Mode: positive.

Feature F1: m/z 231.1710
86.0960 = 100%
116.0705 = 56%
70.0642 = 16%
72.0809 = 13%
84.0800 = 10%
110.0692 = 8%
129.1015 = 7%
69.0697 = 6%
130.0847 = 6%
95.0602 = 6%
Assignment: Tentatively H-Ile-Val-OH, CCC(C)C(N)C(=O)NC(C(=O)O)C(C)C or a related isomer (C11H22N2O3, [M+H]+). Likely class: Carboxylic acids and derivatives. Estimated probability 0.58. Retention time: 199 s.
Candidates for C11H22N2O3 [M+H]+, with the chance of each: H-Ile-Val-OH, CCC(C)C(N)C(=O)NC(C(=O)O)C(C)C (0.11); Leucylvaline, CC(C)CC(N)C(=O)NC(C(=O)O)C(C)C (0.09); something else (0.80)
Peaks: m/z 69.0697 C5H9+ (loss of C6H14N2O3); m/z 70.0642 C4H8N+ (loss of C7H15NO3); m/z 72.0809 C4H10N+ (loss of C7H13NO3); m/z 84.0800 C5H10N+ (loss of C6H13NO3); m/z 86.0960 C5H12N+ (loss of C6H11NO3); m/z 95.0602 C5H7N2+ (loss of C6H16O3); m/z 116.0705 C5H10NO2+ (loss of C6H13NO); m/z 129.1015 C6H13N2O+ (loss of C5H10O2)

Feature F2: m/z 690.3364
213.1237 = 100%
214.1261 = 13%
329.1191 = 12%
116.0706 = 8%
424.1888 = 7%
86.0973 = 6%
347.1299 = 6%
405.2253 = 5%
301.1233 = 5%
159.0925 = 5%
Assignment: By mass alone: 116.0706 C5H10NO2+, 86.0973 C5H12N+. Retention time: 251 s.

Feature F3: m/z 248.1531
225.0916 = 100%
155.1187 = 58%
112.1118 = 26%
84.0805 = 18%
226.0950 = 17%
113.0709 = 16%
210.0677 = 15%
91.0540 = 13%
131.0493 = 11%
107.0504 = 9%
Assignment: By mass alone: 155.1187 C8H15N2O+, 113.0709 C5H9N2O+, 112.1118 C7H14N+, 84.0805 C5H10N+. Retention time: 232 s.

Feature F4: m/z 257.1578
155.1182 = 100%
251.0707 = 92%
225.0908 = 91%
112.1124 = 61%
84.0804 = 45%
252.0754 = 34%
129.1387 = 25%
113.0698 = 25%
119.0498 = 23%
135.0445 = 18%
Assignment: By mass alone: 129.1387 C7H17N2+, 84.0804 C5H10N+. Retention time: 203 s.

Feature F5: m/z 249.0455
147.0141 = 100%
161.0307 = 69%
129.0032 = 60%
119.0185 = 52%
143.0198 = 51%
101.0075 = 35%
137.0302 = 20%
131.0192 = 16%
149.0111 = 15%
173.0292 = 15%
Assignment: No confident match or formula. Retention time: 21 s.

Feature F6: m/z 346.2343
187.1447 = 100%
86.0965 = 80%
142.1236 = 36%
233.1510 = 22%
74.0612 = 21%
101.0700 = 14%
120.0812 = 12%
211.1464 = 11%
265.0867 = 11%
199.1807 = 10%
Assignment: C16H32N3O5+; most likely C16H31N3O5 as [M+H]+. No structure assigned. A better scan would help confirm this. Estimated probability 0.93. Retention time: 242 s.
Peaks: m/z 86.0965 C5H12N+; m/z 101.0700 C4H9N2O+; m/z 120.0812 C8H10N+; m/z 142.1236 C8H16NO+; m/z 187.1447 C9H19N2O2+ (loss of C7H13NO3); m/z 199.1807 C11H23N2O+ (loss of C5H9NO4)

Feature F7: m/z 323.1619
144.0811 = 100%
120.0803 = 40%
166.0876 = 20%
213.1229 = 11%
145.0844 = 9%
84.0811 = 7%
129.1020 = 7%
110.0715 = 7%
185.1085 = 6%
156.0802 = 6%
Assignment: Best ion formula, uncertain: C16H23N2O5+. Estimated probability 0.57. Retention time: 206 s.
Peaks: m/z 84.0811 C5H10N+; m/z 120.0803 C8H10N+; m/z 129.1020 C6H13N2O+ (loss of C10H10O4); m/z 144.0811 C10H10N+ (loss of C6H13NO5); m/z 156.0802 C11H10N+ (loss of C5H13NO5); m/z 213.1229 C10H17N2O3+ (loss of C6H6O2)

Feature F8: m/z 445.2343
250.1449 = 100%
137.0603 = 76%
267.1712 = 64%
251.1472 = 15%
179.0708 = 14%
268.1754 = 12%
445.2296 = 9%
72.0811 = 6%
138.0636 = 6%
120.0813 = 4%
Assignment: [M+H]+ of C24H32N2O6; best candidate, uncertain: JBIR-94, COc1cc(CCC(=O)NCCCCNC(=O)CCc2ccc(O)c(OC)c2)ccc1O. Likely class: Phenols. Estimated probability 0.66. Retention time: 271 s.
Candidates for C24H32N2O6 [M+H]+, with the chance of each: JBIR-94, COc1cc(CCC(=O)NCCCCNC(=O)CCc2ccc(O)c(OC)c2)ccc1O (0.66); something else (0.34)
Peaks: m/z 72.0811 C4H10N+; m/z 137.0603 C8H9O2+; m/z 179.0708 C10H11O3+; m/z 250.1449 C14H20NO3+ (loss of C10H13NO3); m/z 267.1712 C14H23N2O3+ (loss of C10H10O3); m/z 445.2296 precursor

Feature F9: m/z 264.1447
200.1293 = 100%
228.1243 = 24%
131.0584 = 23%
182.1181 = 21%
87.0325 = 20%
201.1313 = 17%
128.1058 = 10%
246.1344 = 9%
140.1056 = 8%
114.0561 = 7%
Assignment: Best ion formula, uncertain: C11H22NO6+. A better scan would help confirm this. Retention time: 47 s.

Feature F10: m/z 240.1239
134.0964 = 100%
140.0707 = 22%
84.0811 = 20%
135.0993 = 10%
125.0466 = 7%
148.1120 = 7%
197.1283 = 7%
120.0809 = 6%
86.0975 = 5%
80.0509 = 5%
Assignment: Best ion formula, uncertain: C12H18NO4+. The call may need more than this one scan. Estimated probability 0.52. Retention time: 210 s.
Peaks: m/z 84.0811 C5H10N+ (loss of C7H8O4); m/z 120.0809 C8H10N+ (loss of C4H8O4); m/z 134.0964 C9H12N+ (loss of C3H6O4); m/z 140.0707 C7H10NO2+ (loss of C5H8O2); m/z 148.1120 C10H14N+ (loss of C2H4O4)

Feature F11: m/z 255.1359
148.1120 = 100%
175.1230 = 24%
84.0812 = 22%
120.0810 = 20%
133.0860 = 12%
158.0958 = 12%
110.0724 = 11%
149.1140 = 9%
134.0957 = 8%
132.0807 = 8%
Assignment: C12H19N2O4+; most likely C12H18N2O4 as [M+H]+. No structure assigned. Estimated probability 0.88. Retention time: 191 s.
Candidates for C12H18N2O4 [M+H]+, with the chance of each: pyrraline, NC(CCCCn1c(C=O)ccc1CO)C(=O)O (0.30); something else (0.70)
Peaks: m/z 84.0812 C5H10N+ (loss of C7H9NO4); m/z 120.0810 C8H10N+ (loss of C4H9NO4); m/z 132.0807 C9H10N+ (loss of C3H9NO4); m/z 133.0860 C6H13O3+ (loss of C6H6N2O); m/z 134.0957 C9H12N+ (loss of C3H7NO4); m/z 148.1120 C10H14N+ (loss of C2H5NO4); m/z 158.0958 C11H12N+ (loss of CH7NO4); m/z 175.1230 C11H15N2+ (loss of CH4O4)

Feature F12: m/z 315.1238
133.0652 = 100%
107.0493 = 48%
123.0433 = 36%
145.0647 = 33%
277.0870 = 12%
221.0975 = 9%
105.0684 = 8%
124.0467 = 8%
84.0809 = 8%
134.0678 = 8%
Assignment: C18H19O5+; most likely C18H18O5 as [M+H]+. No structure assigned. Estimated probability 0.90. Retention time: 282 s.
Candidates for C18H18O5 [M+H]+, with the chance of each: 5-Hydroxyenterolactone, O=C1OCC(Cc2cccc(O)c2)C1Cc1cc(O)cc(O)c1 (0.21); 4'-Hydroxyenterolactone, O=C1OCC(Cc2ccc(O)c(O)c2)C1Cc1cccc(O)c1 (0.10); 4-Hydroxyenterolactone, O=C1OCC(Cc2cccc(O)c2)C1Cc1ccc(O)c(O)c1 (0.08); 2-Hydroxyenterolactone, O=C1OCC(Cc2cccc(O)c2)C1Cc1cccc(O)c1O (0.04); 6-Hydroxyenterolactone, O=C1OCC(Cc2cccc(O)c2)C1Cc1cc(O)ccc1O (0.04); something else (0.53)
Peaks: m/z 107.0493 C7H7O+; m/z 123.0433 C7H7O2+ (loss of C11H12O3); m/z 133.0652 C9H9O+ (loss of C9H10O4); m/z 145.0647 C10H9O+ (loss of C8H10O4)

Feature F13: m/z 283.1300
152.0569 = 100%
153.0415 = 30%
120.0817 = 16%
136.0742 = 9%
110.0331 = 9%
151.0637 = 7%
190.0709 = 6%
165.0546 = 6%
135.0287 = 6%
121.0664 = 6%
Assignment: Best ion formula, uncertain: C13H19N2O5+. A better scan would help confirm this. Retention time: 73 s.

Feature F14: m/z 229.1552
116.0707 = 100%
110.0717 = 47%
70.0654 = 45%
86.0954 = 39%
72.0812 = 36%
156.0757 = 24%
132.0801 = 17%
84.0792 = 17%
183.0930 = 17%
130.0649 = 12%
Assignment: C11H21N2O3+; most likely C11H20N2O3 as [M+H]+. No structure assigned. Likely class: Carboxylic acids and derivatives. Estimated probability 0.89. Retention time: 211 s.
Candidates for C11H20N2O3 [M+H]+, with the chance of each: Leucylproline, CC(C)CC(N)C(=O)N1CCCC1C(=O)O (0.18); H-Ile-Pro-OH, CCC(C)C(N)C(=O)N1CCCC1C(=O)O (0.04); something else (0.78)
Peaks: m/z 70.0654 C4H8N+ (loss of C7H13NO3); m/z 72.0812 C4H10N+ (loss of C7H11NO3); m/z 116.0707 C5H10NO2+ (loss of C6H11NO); m/z 130.0649 C9H8N+ (loss of C2H13NO3); m/z 132.0801 C9H10N+ (loss of C2H11NO3)

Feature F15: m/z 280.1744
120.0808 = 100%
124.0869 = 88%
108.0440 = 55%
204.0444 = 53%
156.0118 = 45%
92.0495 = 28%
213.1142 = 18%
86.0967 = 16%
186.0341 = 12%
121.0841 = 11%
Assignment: By mass alone: 124.0869 C6H10N3+, 120.0808 C8H10N+, 92.0495 C6H6N+, 86.0967 C5H12N+. Retention time: 242 s.

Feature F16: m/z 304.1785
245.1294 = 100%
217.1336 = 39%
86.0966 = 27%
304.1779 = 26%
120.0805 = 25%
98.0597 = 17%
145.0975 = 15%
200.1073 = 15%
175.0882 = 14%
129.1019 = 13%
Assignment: [M+H]+ of C15H21N5O2; probably N=C(N)NCCCC1NC(=O)C(Cc2ccccc2)NC1=O or a near isomer. Likely class: Carboxylic acids and derivatives. Estimated probability 0.72. Retention time: 202 s.
Candidates for C15H21N5O2 [M+H]+, with the chance of each: N=C(N)NCCCC1NC(=O)C(Cc2ccccc2)NC1=O (0.72); something else (0.28)
Peaks: m/z 86.0966 C5H12N+; m/z 98.0597 C5H8NO+; m/z 120.0805 C8H10N+ (loss of C7H12N4O2); m/z 129.1019 C6H13N2O+ (loss of C9H9N3O); m/z 145.0975 C6H13N2O2+ (loss of C9H9N3); m/z 200.1073 C13H14NO+ (loss of C2H8N4O); m/z 217.1336 C13H17N2O+ (loss of C2H5N3O); m/z 245.1294 C14H17N2O2+ (loss of CH5N3); m/z 304.1779 precursor

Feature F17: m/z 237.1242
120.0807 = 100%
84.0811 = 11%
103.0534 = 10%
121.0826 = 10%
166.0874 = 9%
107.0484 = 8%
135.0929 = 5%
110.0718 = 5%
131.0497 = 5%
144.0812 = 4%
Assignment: C12H17N2O3+; most likely C12H16N2O3 as [M+H]+. No structure assigned. Likely class: Carboxylic acids and derivatives. A better scan would help confirm this. Estimated probability 0.90. Retention time: 186 s.
Candidates for C12H16N2O3 [M+H]+, with the chance of each: Ala-phe, CC(N)C(=O)NC(Cc1ccccc1)C(=O)O (0.15); something else (0.85)
Peaks: m/z 84.0811 C5H10N+ (loss of C7H7NO3); m/z 103.0534 C8H7+ (loss of C4H10N2O3); m/z 107.0484 C7H7O+ (loss of C5H10N2O2); m/z 120.0807 C8H10N+ (loss of C4H7NO3); m/z 131.0497 C9H7O+ (loss of C3H10N2O2); m/z 144.0812 C10H10N+ (loss of C2H7NO3)

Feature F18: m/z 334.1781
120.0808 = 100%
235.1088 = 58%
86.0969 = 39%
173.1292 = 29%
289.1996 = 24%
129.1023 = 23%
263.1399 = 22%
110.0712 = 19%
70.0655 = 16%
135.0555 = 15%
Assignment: C14H28N3O4S+; most likely C14H27N3O4S as [M+H]+. No structure assigned. A better scan would help confirm this. Estimated probability 0.75. Retention time: 226 s.
Candidates for C14H27N3O4S [M+H]+, with the chance of each: Ala-Ile-Met, CCC(C)C(NC(=O)C(C)N)C(=O)NC(CCSC)C(=O)O (0.23); Ala-Leu-Met, CSCCC(NC(=O)C(CC(C)C)NC(=O)C(C)N)C(=O)O (0.06); something else (0.71)
Peaks: m/z 70.0655 C4H8N+; m/z 86.0969 C5H12N+; m/z 110.0712 C5H8N3+; m/z 120.0808 C8H10N+; m/z 129.1023 C6H13N2O+; m/z 135.0555 C7H7N2O+ (loss of C7H21NO3S); m/z 173.1292 C8H17N2O2+ (loss of C6H11NO2S)

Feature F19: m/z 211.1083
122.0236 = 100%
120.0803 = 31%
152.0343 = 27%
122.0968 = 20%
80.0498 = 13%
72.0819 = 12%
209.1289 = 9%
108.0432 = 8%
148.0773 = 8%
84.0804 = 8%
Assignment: C10H15N2O3+; most likely C10H14N2O3 as [M+H]+. No structure assigned. Estimated probability 0.75. Retention time: 207 s.
Peaks: m/z 80.0498 C5H6N+ (loss of C5H9NO3); m/z 84.0804 C5H10N+ (loss of C5H5NO3); m/z 120.0803 C8H10N+ (loss of C2H5NO3); m/z 122.0236 C6H4NO2+ (loss of C4H11NO); m/z 122.0968 C8H12N+ (loss of C2H3NO3); m/z 152.0343 C7H6NO3+ (loss of C3H9N)

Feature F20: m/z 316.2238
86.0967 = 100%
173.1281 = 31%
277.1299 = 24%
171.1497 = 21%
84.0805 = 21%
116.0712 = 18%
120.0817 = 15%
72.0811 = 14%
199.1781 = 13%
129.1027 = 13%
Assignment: C15H30N3O4+; most likely C15H29N3O4 as [M+H]+. No structure assigned. Estimated probability 0.85. Retention time: 217 s.
Peaks: m/z 72.0811 C4H10N+; m/z 84.0805 C5H10N+; m/z 86.0967 C5H12N+; m/z 116.0712 C5H10NO2+; m/z 120.0817 C8H10N+ (loss of C7H20N2O4); m/z 129.1027 C6H13N2O+ (loss of C9H17NO3); m/z 171.1497 C9H19N2O+ (loss of C6H11NO3); m/z 173.1281 C8H17N2O2+ (loss of C7H13NO2)

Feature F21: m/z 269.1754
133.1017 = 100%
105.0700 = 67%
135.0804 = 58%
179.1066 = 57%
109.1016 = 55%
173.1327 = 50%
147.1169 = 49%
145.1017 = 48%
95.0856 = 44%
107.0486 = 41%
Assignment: By mass alone: 147.1169 C11H15+, 133.1017 C10H13+, 109.1016 C8H13+, 105.0700 C8H9+, 95.0856 C7H11+. Retention time: 231 s.

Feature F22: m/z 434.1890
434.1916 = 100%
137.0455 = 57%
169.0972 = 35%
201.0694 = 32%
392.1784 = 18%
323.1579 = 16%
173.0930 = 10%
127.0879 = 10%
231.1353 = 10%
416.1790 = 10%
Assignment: Precursor loses H2O to 416.1790, C2H2O to 392.1784. Retention time: 80 s.

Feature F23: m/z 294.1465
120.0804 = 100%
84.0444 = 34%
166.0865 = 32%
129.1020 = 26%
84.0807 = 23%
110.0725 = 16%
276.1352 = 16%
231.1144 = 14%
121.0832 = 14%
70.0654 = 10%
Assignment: [M+H]+ of C14H19N3O4; probably Gln-Phe, NC(=O)CCC(N)C(=O)NC(Cc1ccccc1)C(=O)O or a near isomer. Likely class: Carboxylic acids and derivatives. Estimated probability 0.71. Retention time: 190 s.
Candidates for C14H19N3O4 [M+H]+, with the chance of each: Gln-Phe, NC(=O)CCC(N)C(=O)NC(Cc1ccccc1)C(=O)O (0.71); something else (0.29)
Peaks: m/z 70.0654 C4H8N+; m/z 84.0444 C4H6NO+; m/z 84.0807 C5H10N+; m/z 120.0804 C8H10N+ (loss of C6H10N2O4); m/z 129.1020 C6H13N2O+ (loss of C8H7NO3); m/z 166.0865 C9H12NO2+ (loss of C5H8N2O2); m/z 276.1352 C14H18N3O3+ (loss of H2O)

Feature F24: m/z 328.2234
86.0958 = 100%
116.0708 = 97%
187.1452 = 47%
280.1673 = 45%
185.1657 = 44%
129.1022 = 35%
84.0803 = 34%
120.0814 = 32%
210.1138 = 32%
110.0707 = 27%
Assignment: C16H30N3O4+; most likely C16H29N3O4 as [M+H]+. No structure assigned. Estimated probability 0.77. Retention time: 218 s.
Candidates for C16H29N3O4 [M+H]+, with the chance of each: Leu-Val-Pro, CC(C)CC(N)C(=O)NC(C(=O)N1CCCC1C(=O)O)C(C)C (0.23); Ile-Val-Pro, CCC(C)C(N)C(=O)NC(C(=O)N1CCCC1C(=O)O)C(C)C (0.15); Val-Leu-Pro, CC(C)CC(NC(=O)C(N)C(C)C)C(=O)N1CCCC1C(=O)O (0.07); Val-Ile-Pro, CCC(C)C(NC(=O)C(N)C(C)C)C(=O)N1CCCC1C(=O)O (0.06); something else (0.49)
Peaks: m/z 84.0803 C5H10N+; m/z 86.0958 C5H12N+; m/z 110.0707 C5H8N3+; m/z 116.0708 C5H10NO2+; m/z 120.0814 C8H10N+; m/z 129.1022 C6H13N2O+ (loss of C10H17NO3); m/z 185.1657 C10H21N2O+ (loss of C6H9NO3)

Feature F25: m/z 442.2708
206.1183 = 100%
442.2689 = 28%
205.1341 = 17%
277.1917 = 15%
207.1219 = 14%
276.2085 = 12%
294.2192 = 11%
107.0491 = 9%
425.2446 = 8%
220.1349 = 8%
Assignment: C25H36N3O4+; most likely C25H35N3O4 as [M+H]+. No structure assigned. Likely class: Phenols. Estimated probability 0.86. Retention time: 240 s.
Candidates for C25H35N3O4 [M+H]+, with the chance of each: NCCCCN(CCCNC(=O)CCc1ccc(O)cc1)C(=O)CCc1ccc(O)cc1 (in silico) (0.11); O=C(CCc1ccc(O)cc1)NCCCCNCCCNC(=O)CCc1ccc(O)cc1 (in silico) (0.05); something else (0.84)
Peaks: m/z 107.0491 C7H7O+; m/z 205.1341 C12H17N2O+; m/z 206.1183 C12H16NO2+; m/z 277.1917 C16H25N2O2+ (loss of C9H11NO2); m/z 425.2446 C25H33N2O4+ (loss of NH3); m/z 442.2689 precursor

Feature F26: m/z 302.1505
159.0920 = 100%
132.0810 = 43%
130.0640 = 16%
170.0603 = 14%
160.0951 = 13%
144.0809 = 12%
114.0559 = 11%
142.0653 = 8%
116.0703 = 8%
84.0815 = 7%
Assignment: [M+H]+ of C16H19N3O3; probably trp-pro, NC(Cc1c[nH]c2ccccc12)C(=O)N1CCCC1C(=O)O or a near isomer. Likely class: Carboxylic acids and derivatives. Estimated probability 0.82. Retention time: 233 s.
Candidates for C16H19N3O3 [M+H]+, with the chance of each: trp-pro, NC(Cc1c[nH]c2ccccc12)C(=O)N1CCCC1C(=O)O (0.82); something else (0.18)
Peaks: m/z 84.0815 C5H10N+; m/z 114.0559 C5H8NO2+ (loss of C11H12N2O); m/z 116.0703 C5H10NO2+ (loss of C11H10N2O); m/z 132.0810 C9H10N+ (loss of C7H10N2O3); m/z 142.0653 C10H8N+ (loss of C6H12N2O3); m/z 144.0809 C10H10N+ (loss of C6H10N2O3); m/z 159.0920 C10H11N2+ (loss of C6H9NO3); m/z 170.0603 C11H8NO+ (loss of C5H12N2O2)

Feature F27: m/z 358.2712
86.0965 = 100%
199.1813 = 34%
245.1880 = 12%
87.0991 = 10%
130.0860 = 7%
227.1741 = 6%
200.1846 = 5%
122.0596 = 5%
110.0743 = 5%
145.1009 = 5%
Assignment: C18H36N3O4+; most likely C18H35N3O4 as [M+H]+. No structure assigned. Estimated probability 0.94. Retention time: 261 s.
Candidates for C18H35N3O4 [M+H]+, with the chance of each: Leu-leu-leu, CC(C)CC(N)C(=O)NC(CC(C)C)C(=O)NC(CC(C)C)C(=O)O (0.15); Ile-Ile-Ile, CCC(C)C(N)C(=O)NC(C(=O)NC(C(=O)O)C(C)CC)C(C)CC (0.04); something else (0.81)
Peaks: m/z 86.0965 C5H12N+; m/z 122.0596 C7H8NO+; m/z 130.0860 C6H12NO2+; m/z 145.1009 C11H13+; m/z 199.1813 C11H23N2O+ (loss of C7H13NO3); m/z 245.1880 C15H23N3+•

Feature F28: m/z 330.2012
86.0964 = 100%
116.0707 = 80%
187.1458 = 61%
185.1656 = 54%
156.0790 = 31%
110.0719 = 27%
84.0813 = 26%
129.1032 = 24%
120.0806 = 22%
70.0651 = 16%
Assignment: C15H28N3O5+; most likely C15H27N3O5 as [M+H]+. No structure assigned. Likely class: Carboxylic acids and derivatives. Estimated probability 0.93. Retention time: 218 s.
Candidates for C15H27N3O5 [M+H]+, with the chance of each: Thr-Ile-Pro, CCC(C)C(NC(=O)C(N)C(C)O)C(=O)N1CCCC1C(=O)O (0.10); Thr-Leu-Pro, CC(C)CC(NC(=O)C(N)C(C)O)C(=O)N1CCCC1C(=O)O (0.07); something else (0.83)
Peaks: m/z 70.0651 C4H8N+; m/z 84.0813 C5H10N+; m/z 86.0964 C5H12N+; m/z 110.0719 C5H8N3+; m/z 116.0707 C5H10NO2+; m/z 120.0806 C8H10N+; m/z 129.1032 C6H13N2O+; m/z 185.1656 C10H21N2O+ (loss of C5H7NO4)

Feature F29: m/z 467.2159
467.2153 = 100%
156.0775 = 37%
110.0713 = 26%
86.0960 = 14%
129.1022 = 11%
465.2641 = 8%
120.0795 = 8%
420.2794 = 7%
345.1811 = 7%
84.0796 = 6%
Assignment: [M+Na]+ of C24H32N2O6; best candidate, uncertain: JBIR-94, COc1cc(CCC(=O)NCCCCNC(=O)CCc2ccc(O)c(OC)c2)ccc1O. Likely class: Phenols. Another ion of the same compound would help confirm this. Estimated probability 0.55. Retention time: 273 s.
Peaks: m/z 86.0960 C5H12N+; m/z 129.1022 C6H13N2O+; m/z 156.0775 C9H11NNa+; m/z 467.2153 precursor

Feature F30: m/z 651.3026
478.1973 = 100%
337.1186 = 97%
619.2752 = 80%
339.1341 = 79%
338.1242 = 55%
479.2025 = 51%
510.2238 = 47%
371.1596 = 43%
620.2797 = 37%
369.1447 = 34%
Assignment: C34H43N4O9+; most likely C34H42N4O9 as [M+H]+. No structure assigned. Likely class: Tetrapyrroles and derivatives. Estimated probability 0.89. Retention time: 276 s.
Candidates for C34H42N4O9 [M+H]+, with the chance of each: COC(=O)C1C(=O)c2c([nH]c(CC3NC(=O)C(C)=C3CCO)c2C)C1c1[nH]c(CC2NC(=O)C(CCO)=C2C)c(C)c1CCC(=O)O (in silico) (0.17); something else (0.83)
Peaks: m/z 337.1186 C19H17N2O4+; m/z 338.1242 C16H20NO7+; m/z 339.1341 C19H19N2O4+; m/z 369.1447 C20H21N2O5+; m/z 371.1596 C20H23N2O5+; m/z 478.1973 C26H28N3O6+ (loss of C8H15NO3); m/z 479.2025 C23H31N2O9+ (loss of C11H12N2); m/z 510.2238 C27H32N3O7+ (loss of C7H11NO2); m/z 619.2752 C33H39N4O8+ (loss of CH4O)

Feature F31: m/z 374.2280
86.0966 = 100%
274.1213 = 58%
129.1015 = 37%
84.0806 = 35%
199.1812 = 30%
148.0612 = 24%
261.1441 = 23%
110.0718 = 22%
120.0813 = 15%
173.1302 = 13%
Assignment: C17H32N3O6+; most likely C17H31N3O6 as [M+H]+. No structure assigned. A better scan would help confirm this. Estimated probability 0.71. Retention time: 218 s.
Candidates for C17H31N3O6 [M+H]+, with the chance of each: Leu-Leu-Glu, CC(C)CC(N)C(=O)NC(CC(C)C)C(=O)NC(CCC(=O)O)C(=O)O (0.15); Ile-Ile-Glu, CCC(C)C(N)C(=O)NC(C(=O)NC(CCC(=O)O)C(=O)O)C(C)CC (0.08); Ile-Leu-Glu, CCC(C)C(N)C(=O)NC(CC(C)C)C(=O)NC(CCC(=O)O)C(=O)O (0.05); Leu-Ile-Glu, CCC(C)C(NC(=O)C(N)CC(C)C)C(=O)NC(CCC(=O)O)C(=O)O (0.03); Ile-Glu-Ile, CCC(C)C(N)C(=O)NC(CCC(=O)O)C(=O)NC(C(=O)O)C(C)CC (0.03); something else (0.66)
Peaks: m/z 84.0806 C5H10N+; m/z 86.0966 C5H12N+; m/z 110.0718 C5H8N3+; m/z 120.0813 C8H10N+; m/z 129.1015 C6H13N2O+; m/z 148.0612 C5H10NO4+; m/z 199.1812 C11H23N2O+ (loss of C6H9NO5); m/z 261.1441 C11H21N2O5+ (loss of C6H11NO)

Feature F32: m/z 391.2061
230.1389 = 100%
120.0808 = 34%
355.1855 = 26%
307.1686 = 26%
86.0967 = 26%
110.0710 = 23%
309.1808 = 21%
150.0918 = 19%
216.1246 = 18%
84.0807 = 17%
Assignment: Precursor loses 2 H2O to 355.1855. By mass alone: 150.0918 C9H12NO+, 120.0808 C8H10N+, 110.0710 C5H8N3+, 86.0967 C5H12N+, 84.0807 C5H10N+. Retention time: 211 s.

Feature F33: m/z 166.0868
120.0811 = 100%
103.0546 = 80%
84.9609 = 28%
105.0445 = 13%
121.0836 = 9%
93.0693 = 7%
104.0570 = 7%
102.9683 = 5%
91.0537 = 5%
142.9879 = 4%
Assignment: [M+H]+ of C9H11NO2; best candidate, uncertain: Phenylalanine, NC(Cc1ccccc1)C(=O)O. Likely class: Carboxylic acids and derivatives. Estimated probability 0.55. Retention time: 101 s.
Candidates for C9H11NO2 [M+H]+, with the chance of each: Phenylalanine, NC(Cc1ccccc1)C(=O)O (0.55); something else (0.45)
Peaks: m/z 91.0537 C7H7+ (loss of C2H5NO2); m/z 93.0693 C7H9+ (loss of C2H3NO2); m/z 103.0546 C8H7+ (loss of CH5NO2); m/z 120.0811 C8H10N+ (loss of CH2O2)

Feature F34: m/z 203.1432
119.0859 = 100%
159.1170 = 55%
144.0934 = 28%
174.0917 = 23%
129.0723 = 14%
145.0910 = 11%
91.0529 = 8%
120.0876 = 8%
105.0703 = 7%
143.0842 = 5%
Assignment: Ion formula C14H19O+; adduct and structure open. A better scan would help confirm this. Estimated probability 0.98. Retention time: 253 s.
Peaks: m/z 105.0703 C8H9+ (loss of C6H10O); m/z 119.0859 C9H11+ (loss of C5H8O); m/z 144.0934 C11H12+•; m/z 159.1170 C12H15+ (loss of C2H4O)

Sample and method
Source: Rattus norvegicus
Instrument: impact
Run details: method: C18 reversed-phase UHPLC, positive mode, Bruker maXis Impact; material: cecal content
Keywords: GNPS, Metabolomics
MassIVE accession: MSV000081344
